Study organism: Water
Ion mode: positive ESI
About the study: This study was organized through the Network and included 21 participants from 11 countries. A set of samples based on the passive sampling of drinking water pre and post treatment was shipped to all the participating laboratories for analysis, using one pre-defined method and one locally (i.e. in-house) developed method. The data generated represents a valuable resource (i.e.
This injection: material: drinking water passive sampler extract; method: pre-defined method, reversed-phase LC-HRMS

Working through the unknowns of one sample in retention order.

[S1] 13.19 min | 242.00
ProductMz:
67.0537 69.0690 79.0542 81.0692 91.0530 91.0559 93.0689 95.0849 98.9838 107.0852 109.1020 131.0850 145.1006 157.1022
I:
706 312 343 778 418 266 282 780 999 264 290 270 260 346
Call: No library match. Formula: undetermined.

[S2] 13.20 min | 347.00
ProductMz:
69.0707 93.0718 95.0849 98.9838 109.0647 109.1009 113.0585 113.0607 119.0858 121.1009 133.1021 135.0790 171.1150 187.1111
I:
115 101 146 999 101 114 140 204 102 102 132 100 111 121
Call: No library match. Formula: undetermined. By mass alone: 121.1009 C9H13+, 119.0858 C9H11+, 109.1009 C8H13+, 109.0647 C7H9O+.

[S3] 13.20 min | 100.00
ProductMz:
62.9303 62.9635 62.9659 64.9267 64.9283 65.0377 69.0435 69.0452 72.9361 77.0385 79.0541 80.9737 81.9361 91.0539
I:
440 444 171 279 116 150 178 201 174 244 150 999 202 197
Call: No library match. Formula: undetermined.

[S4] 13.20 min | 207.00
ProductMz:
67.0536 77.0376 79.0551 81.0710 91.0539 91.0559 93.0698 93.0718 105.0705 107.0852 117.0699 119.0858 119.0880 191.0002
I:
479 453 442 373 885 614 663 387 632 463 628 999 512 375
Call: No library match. Formula: undetermined.

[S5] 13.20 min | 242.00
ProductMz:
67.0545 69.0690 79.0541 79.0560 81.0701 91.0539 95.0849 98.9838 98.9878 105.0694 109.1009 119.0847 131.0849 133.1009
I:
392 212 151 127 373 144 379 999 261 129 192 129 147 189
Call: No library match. Formula: undetermined.

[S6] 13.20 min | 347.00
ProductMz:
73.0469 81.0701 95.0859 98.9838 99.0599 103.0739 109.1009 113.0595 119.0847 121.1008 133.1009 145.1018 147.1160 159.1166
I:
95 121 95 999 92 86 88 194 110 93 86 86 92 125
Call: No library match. Formula: undetermined. By mass alone: 121.1008 C9H13+, 113.0595 C6H9O2+, 109.1009 C8H13+, 95.0859 C7H11+, 81.0701 C6H9+.

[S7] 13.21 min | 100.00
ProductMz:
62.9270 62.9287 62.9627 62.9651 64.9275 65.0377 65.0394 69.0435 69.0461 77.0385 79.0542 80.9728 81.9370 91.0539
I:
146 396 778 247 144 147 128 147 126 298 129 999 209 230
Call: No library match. Formula: undetermined.

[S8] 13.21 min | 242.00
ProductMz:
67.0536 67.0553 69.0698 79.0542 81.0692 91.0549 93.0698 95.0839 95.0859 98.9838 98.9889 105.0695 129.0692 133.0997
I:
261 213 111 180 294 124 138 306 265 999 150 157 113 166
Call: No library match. Formula: undetermined.

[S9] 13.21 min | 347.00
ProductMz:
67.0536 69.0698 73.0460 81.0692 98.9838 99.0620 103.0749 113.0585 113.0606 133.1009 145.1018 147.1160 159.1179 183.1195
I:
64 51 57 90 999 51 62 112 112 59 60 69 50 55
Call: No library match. Formula: undetermined. By mass alone: 69.0698 C5H9+.

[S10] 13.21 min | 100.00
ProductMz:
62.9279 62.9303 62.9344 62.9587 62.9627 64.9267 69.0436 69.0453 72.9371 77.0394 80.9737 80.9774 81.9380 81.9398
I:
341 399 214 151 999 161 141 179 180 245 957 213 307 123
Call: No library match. Formula: undetermined.

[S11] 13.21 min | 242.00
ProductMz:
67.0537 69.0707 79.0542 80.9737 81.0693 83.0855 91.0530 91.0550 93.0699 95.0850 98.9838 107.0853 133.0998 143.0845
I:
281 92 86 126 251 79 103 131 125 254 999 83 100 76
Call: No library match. Formula: undetermined.

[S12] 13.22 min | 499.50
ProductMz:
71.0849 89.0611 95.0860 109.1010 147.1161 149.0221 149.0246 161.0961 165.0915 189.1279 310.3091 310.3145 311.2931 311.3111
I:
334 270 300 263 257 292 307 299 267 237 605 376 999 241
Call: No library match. Formula: undetermined. By mass alone: 165.0915 C10H13O2+, 109.1010 C8H13+, 95.0860 C7H11+.

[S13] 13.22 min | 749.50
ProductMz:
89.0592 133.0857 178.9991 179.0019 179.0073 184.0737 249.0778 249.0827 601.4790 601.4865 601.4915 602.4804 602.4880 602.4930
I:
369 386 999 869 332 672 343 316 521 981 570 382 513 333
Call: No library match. Formula: undetermined.

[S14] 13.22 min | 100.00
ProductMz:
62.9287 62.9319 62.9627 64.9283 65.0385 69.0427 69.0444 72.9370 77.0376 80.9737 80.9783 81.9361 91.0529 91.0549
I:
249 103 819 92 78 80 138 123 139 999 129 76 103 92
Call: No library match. Formula: undetermined.

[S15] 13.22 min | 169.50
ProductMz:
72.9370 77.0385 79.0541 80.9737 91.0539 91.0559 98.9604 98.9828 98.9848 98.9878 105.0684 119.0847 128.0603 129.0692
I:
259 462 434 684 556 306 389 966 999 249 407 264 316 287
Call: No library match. Formula: undetermined.

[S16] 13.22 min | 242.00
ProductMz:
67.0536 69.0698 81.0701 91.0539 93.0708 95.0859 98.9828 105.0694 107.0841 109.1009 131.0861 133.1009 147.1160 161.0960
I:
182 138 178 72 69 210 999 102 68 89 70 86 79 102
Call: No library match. Formula: undetermined.

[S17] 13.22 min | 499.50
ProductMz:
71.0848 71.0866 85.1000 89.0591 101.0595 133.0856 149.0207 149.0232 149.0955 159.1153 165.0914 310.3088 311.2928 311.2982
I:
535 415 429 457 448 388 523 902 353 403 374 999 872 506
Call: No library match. Formula: undetermined. By mass alone: 165.0914 C10H13O2+, 101.0595 C5H9O2+.

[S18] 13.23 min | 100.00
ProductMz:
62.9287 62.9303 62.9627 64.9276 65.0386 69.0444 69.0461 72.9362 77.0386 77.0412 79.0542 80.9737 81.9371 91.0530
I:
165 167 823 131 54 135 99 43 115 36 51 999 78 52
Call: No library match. Formula: undetermined.

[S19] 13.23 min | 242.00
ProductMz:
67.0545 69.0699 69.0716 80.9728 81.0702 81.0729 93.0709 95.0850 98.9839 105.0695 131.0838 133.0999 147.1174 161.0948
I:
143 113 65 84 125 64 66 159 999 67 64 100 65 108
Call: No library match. Formula: undetermined.

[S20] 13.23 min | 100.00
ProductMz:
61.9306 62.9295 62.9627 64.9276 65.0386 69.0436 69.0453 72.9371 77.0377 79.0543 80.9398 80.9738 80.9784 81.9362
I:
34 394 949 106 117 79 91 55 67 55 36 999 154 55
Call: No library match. Formula: undetermined.

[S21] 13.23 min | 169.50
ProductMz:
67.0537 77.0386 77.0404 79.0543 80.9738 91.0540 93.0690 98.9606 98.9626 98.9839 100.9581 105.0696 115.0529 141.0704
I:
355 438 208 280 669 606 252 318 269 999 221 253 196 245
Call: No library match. Formula: undetermined.

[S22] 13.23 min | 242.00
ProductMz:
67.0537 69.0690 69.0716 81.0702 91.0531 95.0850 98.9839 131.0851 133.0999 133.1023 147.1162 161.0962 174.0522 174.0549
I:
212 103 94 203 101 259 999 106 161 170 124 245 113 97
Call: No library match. Formula: undetermined.

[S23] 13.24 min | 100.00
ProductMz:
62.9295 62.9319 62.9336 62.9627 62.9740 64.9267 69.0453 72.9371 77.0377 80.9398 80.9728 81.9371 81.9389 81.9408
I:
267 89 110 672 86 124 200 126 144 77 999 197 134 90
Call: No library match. Formula: undetermined.

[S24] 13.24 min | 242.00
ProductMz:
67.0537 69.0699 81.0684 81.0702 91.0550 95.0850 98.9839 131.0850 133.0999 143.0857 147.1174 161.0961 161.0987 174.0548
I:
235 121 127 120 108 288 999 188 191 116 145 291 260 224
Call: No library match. Formula: undetermined.

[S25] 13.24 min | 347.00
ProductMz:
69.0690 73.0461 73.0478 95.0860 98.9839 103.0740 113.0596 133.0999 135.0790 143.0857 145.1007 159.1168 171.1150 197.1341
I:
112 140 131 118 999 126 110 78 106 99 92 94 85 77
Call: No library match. Formula: undetermined. By mass alone: 143.0857 C11H11+, 113.0596 C6H9O2+, 95.0860 C7H11+.

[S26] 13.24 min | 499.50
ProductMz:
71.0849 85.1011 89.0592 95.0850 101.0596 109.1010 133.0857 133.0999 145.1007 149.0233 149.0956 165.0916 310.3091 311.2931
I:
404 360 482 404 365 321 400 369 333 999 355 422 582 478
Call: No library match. Formula: undetermined. By mass alone: 165.0916 C10H13O2+, 109.1010 C8H13+, 101.0596 C5H9O2+, 85.1011 C6H13+.

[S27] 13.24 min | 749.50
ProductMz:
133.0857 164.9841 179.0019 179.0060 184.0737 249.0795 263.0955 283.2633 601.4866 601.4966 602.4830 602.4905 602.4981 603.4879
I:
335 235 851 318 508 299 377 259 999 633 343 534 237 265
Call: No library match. Formula: undetermined.

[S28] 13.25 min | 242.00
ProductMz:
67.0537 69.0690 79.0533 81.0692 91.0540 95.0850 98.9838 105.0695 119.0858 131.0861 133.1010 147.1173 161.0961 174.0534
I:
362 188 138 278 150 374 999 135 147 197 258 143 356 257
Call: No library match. Formula: undetermined.

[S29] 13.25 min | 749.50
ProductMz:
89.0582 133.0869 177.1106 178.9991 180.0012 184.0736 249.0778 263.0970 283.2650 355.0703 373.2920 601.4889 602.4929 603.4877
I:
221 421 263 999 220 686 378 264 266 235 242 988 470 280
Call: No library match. Formula: undetermined.
